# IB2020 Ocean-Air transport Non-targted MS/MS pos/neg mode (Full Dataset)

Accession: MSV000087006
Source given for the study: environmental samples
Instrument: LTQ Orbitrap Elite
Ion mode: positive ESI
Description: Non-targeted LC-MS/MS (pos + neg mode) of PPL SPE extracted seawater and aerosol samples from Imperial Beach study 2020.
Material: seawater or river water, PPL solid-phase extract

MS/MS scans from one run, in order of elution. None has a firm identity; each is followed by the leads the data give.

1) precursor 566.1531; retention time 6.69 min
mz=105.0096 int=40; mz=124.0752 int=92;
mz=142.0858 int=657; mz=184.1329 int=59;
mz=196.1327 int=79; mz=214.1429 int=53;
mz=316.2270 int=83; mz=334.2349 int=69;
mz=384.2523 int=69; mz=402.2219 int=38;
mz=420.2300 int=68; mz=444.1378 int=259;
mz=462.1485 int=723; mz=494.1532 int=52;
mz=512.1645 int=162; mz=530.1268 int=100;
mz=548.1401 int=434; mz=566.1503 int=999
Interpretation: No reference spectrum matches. Formula: undetermined. Precursor loses H2O to 548.1401. Small ions: 142.0858 C7H12NO2+, 124.0752 C7H10NO+.

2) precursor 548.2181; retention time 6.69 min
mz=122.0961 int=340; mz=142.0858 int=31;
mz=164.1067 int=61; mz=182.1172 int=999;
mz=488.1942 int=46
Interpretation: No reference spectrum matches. Candidate ion formulas, none certain: C20H38NO16+ 0.66; C24H40NO9P2+ 0.22; C33H30N3O5+ 0.09. Assuming C20H38NO16+: fragment formulas: 488.1942 C18H34NO14+, 182.1172 C10H16NO2+, 164.1067 C10H14NO+, 122.0961 C8H12N+.

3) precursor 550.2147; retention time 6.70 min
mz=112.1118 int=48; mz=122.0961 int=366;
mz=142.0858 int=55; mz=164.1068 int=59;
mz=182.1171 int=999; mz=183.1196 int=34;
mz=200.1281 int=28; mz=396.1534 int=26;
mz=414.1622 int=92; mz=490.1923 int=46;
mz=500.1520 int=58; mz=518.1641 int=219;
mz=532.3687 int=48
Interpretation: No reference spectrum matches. Formula: undetermined. Small ions: 164.1068 C10H14NO+, 142.0858 C7H12NO2+, 122.0961 C8H12N+.

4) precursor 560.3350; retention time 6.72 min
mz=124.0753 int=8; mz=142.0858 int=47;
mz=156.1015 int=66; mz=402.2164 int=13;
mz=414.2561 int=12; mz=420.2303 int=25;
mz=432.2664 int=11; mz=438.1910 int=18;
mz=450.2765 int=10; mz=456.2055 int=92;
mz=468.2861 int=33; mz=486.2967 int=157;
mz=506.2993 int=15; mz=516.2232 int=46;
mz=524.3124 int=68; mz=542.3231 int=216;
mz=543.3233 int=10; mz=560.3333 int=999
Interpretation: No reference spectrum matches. Formula: undetermined. Precursor loses H2O to 542.3231, 2 H2O to 524.3124. Small ions: 156.1015 C8H14NO2+, 142.0858 C7H12NO2+.

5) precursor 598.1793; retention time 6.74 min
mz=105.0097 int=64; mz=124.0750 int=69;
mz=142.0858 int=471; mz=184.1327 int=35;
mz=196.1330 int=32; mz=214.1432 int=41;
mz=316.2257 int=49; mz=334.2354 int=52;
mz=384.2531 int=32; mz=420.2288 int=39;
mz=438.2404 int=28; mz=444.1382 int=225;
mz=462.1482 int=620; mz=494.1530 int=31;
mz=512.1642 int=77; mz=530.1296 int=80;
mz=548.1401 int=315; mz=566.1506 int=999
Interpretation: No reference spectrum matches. Formula: undetermined. Precursor loses CH4O to 566.1506. Small ions: 142.0858 C7H12NO2+, 124.0750 C7H10NO+.

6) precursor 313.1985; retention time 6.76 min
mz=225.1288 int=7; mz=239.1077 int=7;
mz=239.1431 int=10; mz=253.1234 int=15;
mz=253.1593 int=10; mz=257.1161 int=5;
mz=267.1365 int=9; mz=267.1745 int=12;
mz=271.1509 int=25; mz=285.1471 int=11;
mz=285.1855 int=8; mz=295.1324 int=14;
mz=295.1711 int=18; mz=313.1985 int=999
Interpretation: Ion formula C15H30NaO5+; adduct and structure open. Another ion of the same compound would help confirm this.

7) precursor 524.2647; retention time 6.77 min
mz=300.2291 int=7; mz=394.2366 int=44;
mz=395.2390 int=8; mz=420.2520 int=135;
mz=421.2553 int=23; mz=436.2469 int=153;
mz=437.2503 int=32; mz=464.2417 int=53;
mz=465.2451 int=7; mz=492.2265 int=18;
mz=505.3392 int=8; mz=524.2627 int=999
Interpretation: Best ion formula, uncertain: C30H38NO7+.
Peak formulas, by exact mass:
m/z 524.2627 precursor
m/z 464.2417 C28H34NO5+ loss of C2H4O2
m/z 436.2469 C27H34NO4+ loss of C3H4O3
m/z 420.2520 C27H34NO3+ loss of C3H4O4
m/z 394.2366 C25H32NO3+ loss of C5H6O4

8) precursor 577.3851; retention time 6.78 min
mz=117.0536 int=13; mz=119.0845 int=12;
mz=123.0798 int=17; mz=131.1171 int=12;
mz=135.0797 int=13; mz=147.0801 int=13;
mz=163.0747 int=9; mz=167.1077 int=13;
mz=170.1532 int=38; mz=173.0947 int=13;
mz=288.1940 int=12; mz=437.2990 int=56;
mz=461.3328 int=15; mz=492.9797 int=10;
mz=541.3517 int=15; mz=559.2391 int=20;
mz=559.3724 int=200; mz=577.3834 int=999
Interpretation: Best ion formula, uncertain: C32H53N2O7+.
Peak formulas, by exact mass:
m/z 577.3834 precursor
m/z 559.3724 C32H51N2O6+ loss of H2O
m/z 437.2990 C24H41N2O5+ loss of C8H12O2
m/z 288.1940 C18H26NO2+
m/z 173.0947 C12H13O+
m/z 170.1532 C10H20NO+
m/z 163.0747 C10H11O2+
m/z 147.0801 C10H11O+
m/z 135.0797 C9H11O+
m/z 131.1171 C6H15N2O+
m/z 123.0798 C8H11O+
m/z 119.0845 C9H11+
m/z 117.0536 C5H9O3+

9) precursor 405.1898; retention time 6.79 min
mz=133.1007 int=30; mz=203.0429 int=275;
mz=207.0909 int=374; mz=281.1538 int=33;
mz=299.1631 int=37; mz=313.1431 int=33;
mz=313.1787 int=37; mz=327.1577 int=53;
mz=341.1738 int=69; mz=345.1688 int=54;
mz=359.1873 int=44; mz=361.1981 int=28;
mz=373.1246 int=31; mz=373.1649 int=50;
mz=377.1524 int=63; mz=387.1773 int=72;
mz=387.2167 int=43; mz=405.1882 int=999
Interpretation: Ion formula C22H29O7+; adduct and structure open. A better scan would help confirm this.

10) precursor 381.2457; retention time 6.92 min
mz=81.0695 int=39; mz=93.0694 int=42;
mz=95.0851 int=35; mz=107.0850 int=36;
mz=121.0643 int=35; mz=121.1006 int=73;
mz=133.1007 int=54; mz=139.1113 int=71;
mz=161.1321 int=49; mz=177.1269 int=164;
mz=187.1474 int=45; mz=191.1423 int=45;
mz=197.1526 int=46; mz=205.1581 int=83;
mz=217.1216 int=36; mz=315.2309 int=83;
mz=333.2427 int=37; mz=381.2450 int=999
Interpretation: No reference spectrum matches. Candidate ion formulas, none certain: C22H37O3S+ 0.73. Assuming C22H37O3S+: fragments: 315.2309 C21H31O2+, 217.1216 C14H17O2+, 205.1581 C14H21O+, 197.1526 C12H21O2+, 191.1423 C13H19O+, 187.1474 C14H19+, 177.1269 C12H17O+, 161.1321 C12H17+, 139.1113 C9H15O+, 133.1007 C10H13+, 121.1006 C9H13+, 121.0643 C8H9O+, 107.0850 C8H11+, 95.0851 C7H11+, 93.0694 C7H9+, 81.0695 C6H9+.

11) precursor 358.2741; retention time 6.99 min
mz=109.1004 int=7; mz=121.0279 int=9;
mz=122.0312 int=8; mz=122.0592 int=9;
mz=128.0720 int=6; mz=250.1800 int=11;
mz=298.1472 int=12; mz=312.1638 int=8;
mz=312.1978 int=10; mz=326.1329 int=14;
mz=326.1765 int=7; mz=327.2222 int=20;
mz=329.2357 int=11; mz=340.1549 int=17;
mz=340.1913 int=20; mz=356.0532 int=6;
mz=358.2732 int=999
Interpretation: Best ion formula, uncertain: C23H36NO2+. A better scan would help confirm this.

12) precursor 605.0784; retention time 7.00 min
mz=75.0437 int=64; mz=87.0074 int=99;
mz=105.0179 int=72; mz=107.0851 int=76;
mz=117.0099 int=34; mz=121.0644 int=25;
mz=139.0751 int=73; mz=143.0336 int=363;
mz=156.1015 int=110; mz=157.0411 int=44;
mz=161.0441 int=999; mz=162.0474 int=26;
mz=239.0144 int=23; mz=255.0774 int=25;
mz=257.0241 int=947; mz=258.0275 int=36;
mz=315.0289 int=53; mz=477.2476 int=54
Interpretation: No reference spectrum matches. Candidate ion formulas, none certain: C18H27N2O17P2+ 0.85. Top candidate: [M+H]+ of C18H26N2O17P2. Assuming C18H27N2O17P2+: assigned ions: 257.0241 C5H9N2O10+, 161.0441 C6H9O5+, 156.1015 C8H14NO2+, 143.0336 C6H7O4+, 139.0751 C8H11O2+, 107.0851 C8H11+, 105.0179 C3H5O4+, 87.0074 C3H3O3+, 75.0437 C3H7O2+.

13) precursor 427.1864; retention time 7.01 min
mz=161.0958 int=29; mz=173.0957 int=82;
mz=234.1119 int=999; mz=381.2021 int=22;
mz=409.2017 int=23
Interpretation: Best ion formula, uncertain: C23H27N2O6+.
Peak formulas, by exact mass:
m/z 234.1119 C13H16NO3+ loss of C10H11NO3
m/z 173.0957 C12H13O+

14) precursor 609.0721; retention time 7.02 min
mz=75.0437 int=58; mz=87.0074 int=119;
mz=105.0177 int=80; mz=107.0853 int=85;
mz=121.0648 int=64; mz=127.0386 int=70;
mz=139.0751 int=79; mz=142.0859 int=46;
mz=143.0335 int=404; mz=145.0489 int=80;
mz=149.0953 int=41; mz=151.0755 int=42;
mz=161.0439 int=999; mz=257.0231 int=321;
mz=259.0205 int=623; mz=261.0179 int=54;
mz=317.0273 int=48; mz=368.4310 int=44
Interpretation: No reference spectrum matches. Candidate ion formulas, none certain: C17H27N2O18P2+ 0.31. Small ions: 161.0439 C6H9O5+, 145.0489 C6H9O4+, 143.0335 C6H7O4+, 139.0751 C8H11O2+, 127.0386 C6H7O3+, 121.0648 C8H9O+, 107.0853 C8H11+, 105.0177 C3H5O4+, 87.0074 C3H3O3+, 75.0437 C3H7O2+.

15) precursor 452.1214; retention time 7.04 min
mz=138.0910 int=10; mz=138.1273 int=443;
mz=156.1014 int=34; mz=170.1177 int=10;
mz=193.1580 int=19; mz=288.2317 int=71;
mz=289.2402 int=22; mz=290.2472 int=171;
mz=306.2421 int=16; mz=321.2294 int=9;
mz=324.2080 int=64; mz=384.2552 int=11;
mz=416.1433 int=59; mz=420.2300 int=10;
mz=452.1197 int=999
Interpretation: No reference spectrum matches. Formula: undetermined. Precursor loses HCl to 416.1433. Small ions: 156.1014 C8H14NO2+, 138.1273 C9H16N+.

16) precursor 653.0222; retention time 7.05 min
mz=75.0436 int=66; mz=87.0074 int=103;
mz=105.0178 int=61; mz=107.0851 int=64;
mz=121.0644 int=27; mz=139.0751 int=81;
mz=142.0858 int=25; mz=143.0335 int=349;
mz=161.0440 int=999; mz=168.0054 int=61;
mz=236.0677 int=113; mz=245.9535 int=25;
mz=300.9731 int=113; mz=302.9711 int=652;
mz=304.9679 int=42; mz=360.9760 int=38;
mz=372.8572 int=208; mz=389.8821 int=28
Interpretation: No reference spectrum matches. Formula: undetermined. Small ions: 161.0440 C6H9O5+, 143.0335 C6H7O4+, 139.0751 C8H11O2+, 107.0851 C8H11+, 105.0178 C3H5O4+, 87.0074 C3H3O3+, 75.0436 C3H7O2+.

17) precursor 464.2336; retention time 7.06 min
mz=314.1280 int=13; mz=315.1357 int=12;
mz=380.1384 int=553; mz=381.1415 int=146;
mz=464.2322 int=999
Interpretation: C30H30N3O2+; most likely C30H29N3O2 as [M+H]+. No structure assigned.
Peak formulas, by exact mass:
m/z 464.2322 precursor
m/z 380.1384 C24H18N3O2+ loss of C6H12

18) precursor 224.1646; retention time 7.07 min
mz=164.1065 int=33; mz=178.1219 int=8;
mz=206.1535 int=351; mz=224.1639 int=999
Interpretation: C13H22NO2+; most likely C13H21NO2 as [M+H]+. No structure assigned.
Peak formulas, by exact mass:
m/z 224.1639 precursor
m/z 206.1535 C13H20NO+ loss of H2O
m/z 164.1065 C10H14NO+ loss of C3H8O

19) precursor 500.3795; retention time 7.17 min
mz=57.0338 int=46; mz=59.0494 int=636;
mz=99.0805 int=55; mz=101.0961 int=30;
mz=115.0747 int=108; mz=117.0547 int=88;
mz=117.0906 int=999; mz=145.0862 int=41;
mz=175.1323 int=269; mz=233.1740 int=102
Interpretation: [M+NH4]+ of C24H50O9, probably PPG (8), CC(O)COC(C)COC(C)COC(C)COC(C)COC(C)COC(C)COC(C)CO. Class: Organooxygen compounds.
Peak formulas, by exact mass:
m/z 233.1740 C12H25O4+
m/z 175.1323 C9H19O3+
m/z 145.0862 C7H13O3+
m/z 117.0906 C6H13O2+
m/z 117.0547 C5H9O3+
m/z 115.0747 C6H11O2+
m/z 99.0805 C6H11O+
m/z 59.0494 C3H7O+
m/z 57.0338 C3H5O+
Possible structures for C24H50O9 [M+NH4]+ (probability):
72% PPG (8), CC(O)COC(C)COC(C)COC(C)COC(C)COC(C)COC(C)COC(C)CO
6% CC(O)COC(C)COC(C)COC(C)COCC(C)OCC(C)OCC(C)OCC(C)O
22% other

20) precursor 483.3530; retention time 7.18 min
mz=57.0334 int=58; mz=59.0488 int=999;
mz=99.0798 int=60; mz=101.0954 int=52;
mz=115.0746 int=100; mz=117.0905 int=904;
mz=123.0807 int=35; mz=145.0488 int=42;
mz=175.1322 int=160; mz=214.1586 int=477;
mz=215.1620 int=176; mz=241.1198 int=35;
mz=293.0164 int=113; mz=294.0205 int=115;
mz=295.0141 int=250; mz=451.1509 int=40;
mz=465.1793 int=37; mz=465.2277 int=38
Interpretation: Tentatively PPG (8), CC(O)COC(C)COC(C)COC(C)COC(C)COC(C)COC(C)COC(C)CO (C24H50O9, [M+H]+).
Peak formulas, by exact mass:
m/z 175.1322 C9H19O3+
m/z 145.0488 C6H9O4+
m/z 117.0905 C6H13O2+
m/z 115.0746 C6H11O2+
m/z 101.0954 C6H13O+
m/z 99.0798 C6H11O+
m/z 59.0488 C3H7O+
m/z 57.0334 C3H5O+
Possible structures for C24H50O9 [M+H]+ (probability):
52% PPG (8), CC(O)COC(C)COC(C)COC(C)COC(C)COC(C)COC(C)COC(C)CO
19% CC(O)COC(C)COC(C)COC(C)COCC(C)OCC(C)OCC(C)OCC(C)O
29% other

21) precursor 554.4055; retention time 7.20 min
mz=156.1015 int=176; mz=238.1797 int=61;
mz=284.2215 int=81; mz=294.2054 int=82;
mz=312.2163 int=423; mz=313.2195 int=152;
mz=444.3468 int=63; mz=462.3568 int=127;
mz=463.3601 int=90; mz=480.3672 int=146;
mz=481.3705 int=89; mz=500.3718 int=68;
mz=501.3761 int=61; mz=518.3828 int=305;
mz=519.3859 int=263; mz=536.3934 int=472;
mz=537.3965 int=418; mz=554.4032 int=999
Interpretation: C31H56NO7+; most likely C31H55NO7 as [M+H]+. No structure assigned.
Peak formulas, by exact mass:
m/z 554.4032 precursor
m/z 536.3934 C31H54NO6+ loss of H2O
m/z 518.3828 C31H52NO5+ loss of 2 H2O
m/z 501.3761 C28H53O7+ loss of C3H3N
m/z 500.3718 C31H50NO4+ loss of 3 H2O
m/z 480.3672 C28H50NO5+ loss of C3H6O2
m/z 463.3601 C25H51O7+ loss of C6H5N
m/z 462.3568 C28H48NO4+ loss of C3H8O3
m/z 444.3468 C28H46NO3+ loss of C3H10O4
m/z 312.2163 C17H30NO4+
m/z 294.2054 C17H28NO3+
m/z 284.2215 C16H30NO3+
m/z 238.1797 C14H24NO2+
m/z 156.1015 C8H14NO2+

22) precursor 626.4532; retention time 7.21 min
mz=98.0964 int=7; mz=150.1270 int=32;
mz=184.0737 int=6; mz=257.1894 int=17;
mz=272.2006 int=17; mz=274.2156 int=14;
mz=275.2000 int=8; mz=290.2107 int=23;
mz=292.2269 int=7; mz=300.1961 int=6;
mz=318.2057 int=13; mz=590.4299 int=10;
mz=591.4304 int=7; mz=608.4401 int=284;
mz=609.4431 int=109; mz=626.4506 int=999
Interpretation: Best ion formula, uncertain: C37H60N3O5+.
Peak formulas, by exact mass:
m/z 626.4506 precursor
m/z 608.4401 C37H58N3O4+ loss of H2O
m/z 318.2057 C19H28NO3+
m/z 290.2107 C18H28NO2+
m/z 274.2156 C18H28NO+
m/z 272.2006 C18H26NO+
m/z 257.1894 C18H25O+
m/z 150.1270 C10H16N+

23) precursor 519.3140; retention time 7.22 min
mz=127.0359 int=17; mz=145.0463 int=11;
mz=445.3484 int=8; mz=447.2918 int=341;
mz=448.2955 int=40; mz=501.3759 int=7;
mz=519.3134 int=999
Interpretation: Tentatively CCCCCCCOCCOCCOCCOCCOCCOCCOCCOCCC(=O)O (C24H48O10, [M+Na]+).
Peak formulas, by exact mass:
m/z 519.3134 precursor
m/z 447.2918 C21H44NaO8+ loss of C3H4O2
m/z 127.0359 C4H8NaO3+
Possible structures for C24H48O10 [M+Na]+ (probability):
67% CCCCCCCOCCOCCOCCOCCOCCOCCOCCOCCC(=O)O
5% CC(O)COC(C)COC(C)COC(C)COC(C)COC(C)COC(C)COCCC(=O)O
28% other

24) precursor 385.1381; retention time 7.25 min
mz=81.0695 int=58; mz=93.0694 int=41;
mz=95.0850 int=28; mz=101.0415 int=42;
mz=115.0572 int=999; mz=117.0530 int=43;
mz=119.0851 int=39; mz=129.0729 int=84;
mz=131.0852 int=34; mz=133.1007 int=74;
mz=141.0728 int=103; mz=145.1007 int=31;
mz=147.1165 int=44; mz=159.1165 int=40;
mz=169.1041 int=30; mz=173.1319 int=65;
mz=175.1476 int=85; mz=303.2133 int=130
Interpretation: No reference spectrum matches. Formula: undetermined. Small ions: 173.1319 C13H17+, 133.1007 C10H13+, 81.0695 C6H9+.

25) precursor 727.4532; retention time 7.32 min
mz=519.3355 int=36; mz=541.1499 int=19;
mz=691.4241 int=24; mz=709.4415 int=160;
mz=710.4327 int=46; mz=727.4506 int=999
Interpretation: C41H63N2O9+; most likely C41H62N2O9 as [M+H]+. No structure assigned. A better scan would help confirm this.
Peak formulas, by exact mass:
m/z 727.4506 precursor
m/z 709.4415 C41H61N2O8+ loss of H2O
